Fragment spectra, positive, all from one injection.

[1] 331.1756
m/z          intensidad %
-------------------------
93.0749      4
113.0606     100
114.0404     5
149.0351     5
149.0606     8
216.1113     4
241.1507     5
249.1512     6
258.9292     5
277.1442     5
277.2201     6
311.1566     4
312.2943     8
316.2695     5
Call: Ion formula probably C16H27O7+. tR 6.4 min.
Ranked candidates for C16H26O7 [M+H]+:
Tetraethylene glycol dimethacrylate, C=C(C)C(=O)OCCOCCOCCOCCOC(=O)C(=C)C 0.40
something else 0.60
Peaks:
113.0606 C6H9O2+
149.0606 C9H9O2+
249.1512 C15H21O3+ loss of CH6O4
277.1442 C16H21O4+ loss of 3 H2O

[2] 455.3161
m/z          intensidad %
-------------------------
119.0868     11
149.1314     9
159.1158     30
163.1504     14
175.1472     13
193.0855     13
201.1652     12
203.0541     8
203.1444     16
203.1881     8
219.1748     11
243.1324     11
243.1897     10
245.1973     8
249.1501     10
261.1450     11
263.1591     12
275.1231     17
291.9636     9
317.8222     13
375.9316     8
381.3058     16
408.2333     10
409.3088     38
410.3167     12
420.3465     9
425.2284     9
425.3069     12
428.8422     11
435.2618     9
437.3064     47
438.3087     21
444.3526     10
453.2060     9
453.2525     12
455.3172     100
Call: Ion formula probably C29H43O4+. tR 6.5 min.

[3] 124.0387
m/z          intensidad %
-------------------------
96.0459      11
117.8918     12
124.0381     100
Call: The ion is C6H6NO2+. A better scan would help confirm this. tR 6.6 min.

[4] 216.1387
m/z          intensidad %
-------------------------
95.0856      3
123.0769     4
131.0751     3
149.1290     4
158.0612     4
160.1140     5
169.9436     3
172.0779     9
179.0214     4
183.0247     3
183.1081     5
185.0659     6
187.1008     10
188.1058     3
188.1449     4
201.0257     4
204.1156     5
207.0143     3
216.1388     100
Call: Ion formula probably C14H18NO+. tR 6.7 min.

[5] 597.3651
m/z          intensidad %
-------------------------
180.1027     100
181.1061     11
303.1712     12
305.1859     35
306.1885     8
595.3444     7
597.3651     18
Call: Tentatively Stercobilinogen, CCC1C(=O)NC(Cc2[nH]c(Cc3[nH]c(CC4NC(=O)C(C)C4CC)c(C)c3CCC(=O)O)c(CCC(=O)O)c2C)C1C or a related isomer (C33H48N4O6, [M+H]+). Class: Tetrapyrroles and derivatives. tR 6.8 min.
Ranked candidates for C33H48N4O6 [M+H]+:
Stercobilinogen, CCC1C(=O)NC(Cc2[nH]c(Cc3[nH]c(CC4NC(=O)C(C)C4CC)c(C)c3CCC(=O)O)c(CCC(=O)O)c2C)C1C 0.42
something else 0.58
Peaks:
180.1027 C10H14NO2+
303.1712 C17H23N2O3+
597.3651 C33H49N4O6+ (precursor)

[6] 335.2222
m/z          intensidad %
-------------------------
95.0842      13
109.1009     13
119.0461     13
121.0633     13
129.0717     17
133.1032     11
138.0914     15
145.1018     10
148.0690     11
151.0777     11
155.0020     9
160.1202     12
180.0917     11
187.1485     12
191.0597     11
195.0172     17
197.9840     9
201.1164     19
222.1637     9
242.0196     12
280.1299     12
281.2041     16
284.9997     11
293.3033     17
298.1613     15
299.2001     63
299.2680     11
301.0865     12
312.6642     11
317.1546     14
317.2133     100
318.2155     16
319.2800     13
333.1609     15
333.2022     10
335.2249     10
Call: The ion is C20H31O4+. Much of the strong signal is not assigned to this ion. tR 6.8 min.

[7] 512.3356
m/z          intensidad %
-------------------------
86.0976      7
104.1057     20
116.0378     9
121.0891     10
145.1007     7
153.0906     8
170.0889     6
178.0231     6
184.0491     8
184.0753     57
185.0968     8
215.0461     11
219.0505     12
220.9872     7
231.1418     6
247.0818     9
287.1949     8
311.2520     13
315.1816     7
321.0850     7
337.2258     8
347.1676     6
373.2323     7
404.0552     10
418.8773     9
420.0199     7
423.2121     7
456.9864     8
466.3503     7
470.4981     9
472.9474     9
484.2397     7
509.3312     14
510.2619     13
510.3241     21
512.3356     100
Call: Ion formula probably C24H51NO8P+. tR 6.8 min.

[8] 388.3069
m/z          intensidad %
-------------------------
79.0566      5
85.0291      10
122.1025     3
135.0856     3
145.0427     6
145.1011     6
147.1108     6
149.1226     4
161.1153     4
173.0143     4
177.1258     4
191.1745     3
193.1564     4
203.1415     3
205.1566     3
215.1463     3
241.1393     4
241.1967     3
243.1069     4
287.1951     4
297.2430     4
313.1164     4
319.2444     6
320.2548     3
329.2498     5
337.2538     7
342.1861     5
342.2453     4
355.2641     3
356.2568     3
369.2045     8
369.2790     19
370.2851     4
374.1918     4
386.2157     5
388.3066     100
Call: Ion formula probably C21H42NO5+. A better scan would help confirm this. tR 6.9 min.

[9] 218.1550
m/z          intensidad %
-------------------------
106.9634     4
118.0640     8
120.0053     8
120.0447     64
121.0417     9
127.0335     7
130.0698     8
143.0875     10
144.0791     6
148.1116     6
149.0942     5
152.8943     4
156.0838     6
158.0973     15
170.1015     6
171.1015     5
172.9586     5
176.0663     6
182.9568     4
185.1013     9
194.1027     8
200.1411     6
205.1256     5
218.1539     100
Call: Ion formula probably C14H20NO+. tR 7.0 min.

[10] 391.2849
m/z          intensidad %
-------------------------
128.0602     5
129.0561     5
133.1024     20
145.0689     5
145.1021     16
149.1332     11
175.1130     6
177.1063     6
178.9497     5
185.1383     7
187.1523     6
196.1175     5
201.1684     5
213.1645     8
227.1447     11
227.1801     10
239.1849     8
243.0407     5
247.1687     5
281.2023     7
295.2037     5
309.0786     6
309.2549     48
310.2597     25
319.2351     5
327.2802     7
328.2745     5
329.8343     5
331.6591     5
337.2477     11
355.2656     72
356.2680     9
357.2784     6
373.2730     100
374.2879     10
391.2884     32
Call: The ion is C24H39O4+. A better scan would help confirm this. tR 7.1 min.

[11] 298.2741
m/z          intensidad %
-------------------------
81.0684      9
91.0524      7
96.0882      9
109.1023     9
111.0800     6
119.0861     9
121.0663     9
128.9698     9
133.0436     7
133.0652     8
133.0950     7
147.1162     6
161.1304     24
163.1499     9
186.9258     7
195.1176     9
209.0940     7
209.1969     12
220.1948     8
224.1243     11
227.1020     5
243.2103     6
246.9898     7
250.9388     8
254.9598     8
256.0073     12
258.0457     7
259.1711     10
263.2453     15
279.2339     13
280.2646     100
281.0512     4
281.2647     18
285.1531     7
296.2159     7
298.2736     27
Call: The ion is C18H36NO2+. tR 7.2 min.

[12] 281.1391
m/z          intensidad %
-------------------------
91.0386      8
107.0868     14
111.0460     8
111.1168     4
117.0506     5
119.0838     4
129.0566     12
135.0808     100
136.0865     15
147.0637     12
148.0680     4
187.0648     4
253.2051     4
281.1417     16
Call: Ion formula probably C15H21O5+. A better scan would help confirm this. tR 7.2 min.
Peaks:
91.0386 C3H7O3+
107.0868 C8H11+
111.1168 C8H15+
135.0808 C9H11O+
281.1417 C15H21O5+ (precursor)

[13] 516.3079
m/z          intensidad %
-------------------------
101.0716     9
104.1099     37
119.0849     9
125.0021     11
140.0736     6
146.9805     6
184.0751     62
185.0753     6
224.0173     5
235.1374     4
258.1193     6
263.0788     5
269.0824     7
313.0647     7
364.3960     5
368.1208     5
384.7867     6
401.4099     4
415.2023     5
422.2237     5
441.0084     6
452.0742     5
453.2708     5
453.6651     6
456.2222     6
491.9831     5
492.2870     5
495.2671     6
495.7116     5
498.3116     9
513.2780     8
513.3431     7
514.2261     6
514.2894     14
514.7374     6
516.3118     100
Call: A weak lead: LPC 18:4, C26H46NO7P, [M+H]+. tR 7.3 min.

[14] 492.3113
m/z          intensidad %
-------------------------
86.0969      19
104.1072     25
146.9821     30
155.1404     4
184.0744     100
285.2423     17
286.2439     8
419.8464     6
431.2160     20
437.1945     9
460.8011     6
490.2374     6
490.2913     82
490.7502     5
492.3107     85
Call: Small ions: 104.1072 C5H14NO+, 86.0969 C5H12N+. tR 7.3 min.

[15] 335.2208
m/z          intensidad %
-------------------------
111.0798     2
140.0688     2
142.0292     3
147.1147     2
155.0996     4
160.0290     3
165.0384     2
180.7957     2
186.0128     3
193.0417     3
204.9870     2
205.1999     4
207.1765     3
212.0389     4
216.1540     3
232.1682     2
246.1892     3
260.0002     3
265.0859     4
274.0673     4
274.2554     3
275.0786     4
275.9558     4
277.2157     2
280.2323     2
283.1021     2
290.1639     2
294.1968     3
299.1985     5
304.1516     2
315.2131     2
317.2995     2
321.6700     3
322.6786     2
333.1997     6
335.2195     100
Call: Ion formula probably C18H32NaO4+. A better scan would help confirm this. tR 7.3 min.

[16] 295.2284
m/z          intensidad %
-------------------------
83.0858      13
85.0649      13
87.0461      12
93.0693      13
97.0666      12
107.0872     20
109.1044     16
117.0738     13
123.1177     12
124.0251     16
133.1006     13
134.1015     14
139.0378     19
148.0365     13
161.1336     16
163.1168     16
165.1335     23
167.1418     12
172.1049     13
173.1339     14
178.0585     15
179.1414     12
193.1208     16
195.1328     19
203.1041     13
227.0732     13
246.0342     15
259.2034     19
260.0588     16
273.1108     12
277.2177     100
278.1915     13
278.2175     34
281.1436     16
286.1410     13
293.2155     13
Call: Ion formula probably C18H31O3+. Much of the strong signal is not assigned to this ion. tR 7.3 min.

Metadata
Species: Mus musculus
Acquired on: maXis
Run details: treatment: saline, Streptococcus; material: colon
Data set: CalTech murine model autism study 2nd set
